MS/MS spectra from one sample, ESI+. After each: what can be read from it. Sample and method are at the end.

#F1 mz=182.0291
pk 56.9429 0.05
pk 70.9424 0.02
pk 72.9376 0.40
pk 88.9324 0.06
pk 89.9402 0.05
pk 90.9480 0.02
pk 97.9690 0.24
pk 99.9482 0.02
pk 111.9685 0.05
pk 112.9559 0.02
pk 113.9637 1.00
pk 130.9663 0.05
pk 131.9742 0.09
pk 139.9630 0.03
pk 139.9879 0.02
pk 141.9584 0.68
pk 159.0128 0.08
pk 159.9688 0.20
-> Reads as inorganic or metal-containing ion. Confidence 0.80. Retention time: 5.8 min.

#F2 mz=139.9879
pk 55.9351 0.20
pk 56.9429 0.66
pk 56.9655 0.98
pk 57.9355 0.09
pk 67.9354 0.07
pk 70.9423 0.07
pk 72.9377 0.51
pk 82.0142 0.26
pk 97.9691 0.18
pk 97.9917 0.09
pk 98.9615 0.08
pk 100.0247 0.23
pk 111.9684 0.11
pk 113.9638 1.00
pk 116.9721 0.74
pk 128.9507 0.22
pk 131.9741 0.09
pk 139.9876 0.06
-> Reads as inorganic or metal-containing ion. Confidence 0.80. Retention time: 5.8 min.

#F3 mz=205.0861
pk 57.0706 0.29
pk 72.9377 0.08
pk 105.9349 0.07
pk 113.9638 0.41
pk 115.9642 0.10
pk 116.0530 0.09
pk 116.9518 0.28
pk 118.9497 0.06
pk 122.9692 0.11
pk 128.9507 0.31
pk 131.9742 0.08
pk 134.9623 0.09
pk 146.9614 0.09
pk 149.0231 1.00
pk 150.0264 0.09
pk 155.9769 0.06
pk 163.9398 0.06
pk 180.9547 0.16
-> Tentative composition C12H13O3+. Retention time: 5.9 min.

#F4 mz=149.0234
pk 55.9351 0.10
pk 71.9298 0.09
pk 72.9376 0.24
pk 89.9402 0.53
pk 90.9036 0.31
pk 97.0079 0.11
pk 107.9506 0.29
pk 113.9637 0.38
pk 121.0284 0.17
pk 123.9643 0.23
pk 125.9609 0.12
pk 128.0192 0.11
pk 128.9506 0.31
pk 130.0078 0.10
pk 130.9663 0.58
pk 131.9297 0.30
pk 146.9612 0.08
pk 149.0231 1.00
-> Reads as inorganic or metal-containing ion. Confidence 0.80. Retention time: 5.8 min.

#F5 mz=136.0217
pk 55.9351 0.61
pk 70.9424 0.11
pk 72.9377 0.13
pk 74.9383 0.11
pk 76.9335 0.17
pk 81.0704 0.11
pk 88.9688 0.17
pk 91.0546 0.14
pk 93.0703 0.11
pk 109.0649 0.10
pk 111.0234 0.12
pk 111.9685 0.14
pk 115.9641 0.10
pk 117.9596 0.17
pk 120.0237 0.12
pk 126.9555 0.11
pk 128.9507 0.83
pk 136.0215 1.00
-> Unassigned. Retention time: 5.7 min.

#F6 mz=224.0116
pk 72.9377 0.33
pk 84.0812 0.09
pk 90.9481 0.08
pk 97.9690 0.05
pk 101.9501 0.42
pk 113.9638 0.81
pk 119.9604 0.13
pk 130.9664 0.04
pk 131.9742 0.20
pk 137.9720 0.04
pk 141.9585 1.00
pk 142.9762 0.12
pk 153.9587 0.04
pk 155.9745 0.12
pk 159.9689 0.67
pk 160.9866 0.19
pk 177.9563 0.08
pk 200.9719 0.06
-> Reads as inorganic or metal-containing ion. Confidence 0.80. Retention time: 5.9 min.

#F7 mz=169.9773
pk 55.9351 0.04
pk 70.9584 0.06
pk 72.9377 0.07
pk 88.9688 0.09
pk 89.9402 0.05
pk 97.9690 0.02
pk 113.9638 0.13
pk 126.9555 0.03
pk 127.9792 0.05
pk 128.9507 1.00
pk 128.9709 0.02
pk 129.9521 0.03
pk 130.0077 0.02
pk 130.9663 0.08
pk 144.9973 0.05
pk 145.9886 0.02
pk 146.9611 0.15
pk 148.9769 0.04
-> Reads as inorganic or metal-containing ion. Confidence 0.80. Retention time: 5.7 min.

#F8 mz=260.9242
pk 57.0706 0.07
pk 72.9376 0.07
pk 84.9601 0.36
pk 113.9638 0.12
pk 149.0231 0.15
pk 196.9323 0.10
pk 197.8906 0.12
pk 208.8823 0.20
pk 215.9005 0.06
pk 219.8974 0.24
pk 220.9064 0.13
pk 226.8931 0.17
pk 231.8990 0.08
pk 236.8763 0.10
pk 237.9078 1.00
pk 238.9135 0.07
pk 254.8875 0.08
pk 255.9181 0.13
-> Reads as inorganic or metal-containing ion. Confidence 0.65. Retention time: 5.6 min.

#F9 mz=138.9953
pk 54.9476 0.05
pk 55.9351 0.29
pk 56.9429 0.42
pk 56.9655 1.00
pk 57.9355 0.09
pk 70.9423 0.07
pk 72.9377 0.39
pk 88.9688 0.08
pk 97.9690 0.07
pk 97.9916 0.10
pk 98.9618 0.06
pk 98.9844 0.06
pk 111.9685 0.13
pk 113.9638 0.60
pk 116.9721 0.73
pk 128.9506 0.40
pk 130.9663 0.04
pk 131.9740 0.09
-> Reads as inorganic or metal-containing ion. Confidence 0.80. Retention time: 5.7 min.

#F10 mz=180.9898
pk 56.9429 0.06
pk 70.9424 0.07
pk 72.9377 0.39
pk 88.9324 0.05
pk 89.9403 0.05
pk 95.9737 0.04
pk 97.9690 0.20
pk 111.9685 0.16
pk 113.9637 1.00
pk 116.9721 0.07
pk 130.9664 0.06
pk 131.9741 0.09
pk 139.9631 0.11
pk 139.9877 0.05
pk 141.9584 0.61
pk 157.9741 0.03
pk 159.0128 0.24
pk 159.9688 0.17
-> Reads as inorganic or metal-containing ion. Confidence 0.80. Retention time: 5.8 min.

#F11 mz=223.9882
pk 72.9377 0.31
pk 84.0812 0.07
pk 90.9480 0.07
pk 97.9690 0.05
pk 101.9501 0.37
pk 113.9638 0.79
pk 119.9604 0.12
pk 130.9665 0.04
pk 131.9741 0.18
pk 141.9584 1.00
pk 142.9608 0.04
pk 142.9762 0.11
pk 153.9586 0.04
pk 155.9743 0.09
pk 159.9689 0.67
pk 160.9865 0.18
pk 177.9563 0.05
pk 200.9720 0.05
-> Reads as inorganic or metal-containing ion. Confidence 0.65. Retention time: 5.7 min.

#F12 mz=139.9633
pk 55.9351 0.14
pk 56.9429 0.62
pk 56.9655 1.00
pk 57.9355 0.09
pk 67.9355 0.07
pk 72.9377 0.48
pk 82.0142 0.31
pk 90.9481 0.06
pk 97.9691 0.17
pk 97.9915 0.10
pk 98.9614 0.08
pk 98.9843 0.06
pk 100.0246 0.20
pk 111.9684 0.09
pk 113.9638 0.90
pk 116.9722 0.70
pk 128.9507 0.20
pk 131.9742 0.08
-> Reads as inorganic or metal-containing ion. Confidence 0.80. Retention time: 5.8 min.

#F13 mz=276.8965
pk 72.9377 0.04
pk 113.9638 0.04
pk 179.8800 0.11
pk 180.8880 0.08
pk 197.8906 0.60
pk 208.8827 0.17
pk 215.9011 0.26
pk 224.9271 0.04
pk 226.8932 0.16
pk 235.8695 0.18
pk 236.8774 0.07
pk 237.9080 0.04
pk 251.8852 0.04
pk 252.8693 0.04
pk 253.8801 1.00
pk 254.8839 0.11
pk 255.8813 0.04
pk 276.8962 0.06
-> Reads as inorganic or metal-containing ion. Confidence 0.80. Retention time: 5.9 min.

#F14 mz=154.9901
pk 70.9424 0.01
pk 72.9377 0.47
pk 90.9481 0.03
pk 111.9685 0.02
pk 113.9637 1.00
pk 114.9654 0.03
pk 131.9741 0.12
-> Reads as inorganic or metal-containing ion. Confidence 0.80. Retention time: 5.6 min.

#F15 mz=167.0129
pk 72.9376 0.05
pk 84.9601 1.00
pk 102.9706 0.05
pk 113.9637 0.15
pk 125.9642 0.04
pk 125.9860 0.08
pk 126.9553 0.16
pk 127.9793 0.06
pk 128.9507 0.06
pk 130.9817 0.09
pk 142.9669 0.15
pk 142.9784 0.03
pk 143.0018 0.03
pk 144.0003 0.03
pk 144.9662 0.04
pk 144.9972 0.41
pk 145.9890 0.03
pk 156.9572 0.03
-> Reads as inorganic or metal-containing ion. Confidence 0.80. Retention time: 5.7 min.

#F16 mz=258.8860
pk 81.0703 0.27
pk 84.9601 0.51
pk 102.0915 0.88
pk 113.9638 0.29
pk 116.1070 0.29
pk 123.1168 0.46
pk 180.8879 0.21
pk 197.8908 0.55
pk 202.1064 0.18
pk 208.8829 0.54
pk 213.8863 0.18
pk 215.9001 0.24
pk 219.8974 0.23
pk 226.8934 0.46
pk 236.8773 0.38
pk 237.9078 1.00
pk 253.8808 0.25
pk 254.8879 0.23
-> Reads as inorganic or metal-containing ion. Confidence 0.80. Retention time: 5.7 min.

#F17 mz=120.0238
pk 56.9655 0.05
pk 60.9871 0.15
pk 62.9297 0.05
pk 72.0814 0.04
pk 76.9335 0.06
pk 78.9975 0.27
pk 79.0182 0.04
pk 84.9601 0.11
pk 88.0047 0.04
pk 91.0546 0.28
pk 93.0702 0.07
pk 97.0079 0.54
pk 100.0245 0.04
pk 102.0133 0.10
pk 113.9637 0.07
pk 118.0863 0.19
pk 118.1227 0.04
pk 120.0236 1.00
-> Losses from the precursor: H2O to 102.0133. Retention time: 5.8 min.

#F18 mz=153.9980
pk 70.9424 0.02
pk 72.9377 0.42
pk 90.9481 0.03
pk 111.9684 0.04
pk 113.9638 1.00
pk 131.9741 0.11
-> Reads as inorganic or metal-containing ion. Confidence 0.80. Retention time: 5.7 min.

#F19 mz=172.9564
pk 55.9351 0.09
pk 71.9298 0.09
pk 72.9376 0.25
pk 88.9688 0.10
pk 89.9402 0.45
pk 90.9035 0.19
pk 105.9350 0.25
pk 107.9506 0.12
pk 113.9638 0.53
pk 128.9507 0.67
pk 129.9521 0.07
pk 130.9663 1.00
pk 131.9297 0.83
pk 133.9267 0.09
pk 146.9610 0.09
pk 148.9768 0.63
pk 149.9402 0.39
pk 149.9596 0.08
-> Reads as inorganic or metal-containing ion. Confidence 0.80. Retention time: 5.8 min.

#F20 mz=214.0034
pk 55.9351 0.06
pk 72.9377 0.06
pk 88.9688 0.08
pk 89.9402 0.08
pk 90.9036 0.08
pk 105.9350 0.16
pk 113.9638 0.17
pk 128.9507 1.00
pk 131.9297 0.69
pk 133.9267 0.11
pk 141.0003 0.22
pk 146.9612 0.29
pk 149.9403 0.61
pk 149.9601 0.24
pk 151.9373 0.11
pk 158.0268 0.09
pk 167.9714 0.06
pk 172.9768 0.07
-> Reads as inorganic or metal-containing ion. Confidence 0.80. Retention time: 5.7 min.

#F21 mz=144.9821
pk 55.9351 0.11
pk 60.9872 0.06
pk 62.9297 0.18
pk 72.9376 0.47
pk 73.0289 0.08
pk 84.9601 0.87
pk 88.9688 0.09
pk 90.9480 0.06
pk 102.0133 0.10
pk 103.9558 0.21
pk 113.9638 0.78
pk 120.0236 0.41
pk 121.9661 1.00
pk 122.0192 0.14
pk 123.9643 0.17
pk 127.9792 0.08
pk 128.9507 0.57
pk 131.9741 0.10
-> Reads as inorganic or metal-containing ion. Confidence 0.80. Retention time: 5.7 min.

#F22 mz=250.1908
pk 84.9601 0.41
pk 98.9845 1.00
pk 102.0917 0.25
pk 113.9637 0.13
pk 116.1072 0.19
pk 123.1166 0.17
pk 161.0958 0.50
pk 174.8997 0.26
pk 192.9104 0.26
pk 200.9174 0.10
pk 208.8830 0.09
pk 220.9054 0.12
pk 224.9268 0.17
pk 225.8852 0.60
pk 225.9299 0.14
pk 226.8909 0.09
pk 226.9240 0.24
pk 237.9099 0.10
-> Fragments with one fitting formula: 123.1166 C9H15+, 116.1072 C6H14NO+, 102.0917 C5H12NO+. Retention time: 5.9 min.

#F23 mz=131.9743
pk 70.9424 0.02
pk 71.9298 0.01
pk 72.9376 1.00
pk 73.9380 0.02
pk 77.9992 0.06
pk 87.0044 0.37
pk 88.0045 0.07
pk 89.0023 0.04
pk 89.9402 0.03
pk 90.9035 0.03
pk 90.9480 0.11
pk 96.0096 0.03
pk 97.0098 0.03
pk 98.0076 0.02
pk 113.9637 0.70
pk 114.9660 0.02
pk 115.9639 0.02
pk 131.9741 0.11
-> Reads as inorganic or metal-containing ion. Confidence 0.80. Retention time: 5.7 min.

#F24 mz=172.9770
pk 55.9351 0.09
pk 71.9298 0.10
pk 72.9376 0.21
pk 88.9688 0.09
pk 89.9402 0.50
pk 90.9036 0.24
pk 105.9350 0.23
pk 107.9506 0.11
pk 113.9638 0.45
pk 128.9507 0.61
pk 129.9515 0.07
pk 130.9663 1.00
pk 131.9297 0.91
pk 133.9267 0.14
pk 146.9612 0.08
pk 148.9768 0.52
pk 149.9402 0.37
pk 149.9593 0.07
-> Reads as inorganic or metal-containing ion. Confidence 0.80. Retention time: 5.8 min.

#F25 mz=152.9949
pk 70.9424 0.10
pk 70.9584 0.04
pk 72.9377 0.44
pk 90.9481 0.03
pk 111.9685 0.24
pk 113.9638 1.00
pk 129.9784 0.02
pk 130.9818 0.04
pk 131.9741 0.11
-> Reads as inorganic or metal-containing ion. Confidence 0.80. Retention time: 5.7 min.

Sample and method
Organism or sample type: Nelumbo nucifera
Mass spectrometer: Q Exactive
Study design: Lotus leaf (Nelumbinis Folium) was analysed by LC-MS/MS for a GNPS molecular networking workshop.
Run details: material: leaf; method: Q Exactive
Data set: Workshop molecular network
Tags: Lotus leaf (Nelumbinis Folium), GNPS
Accession: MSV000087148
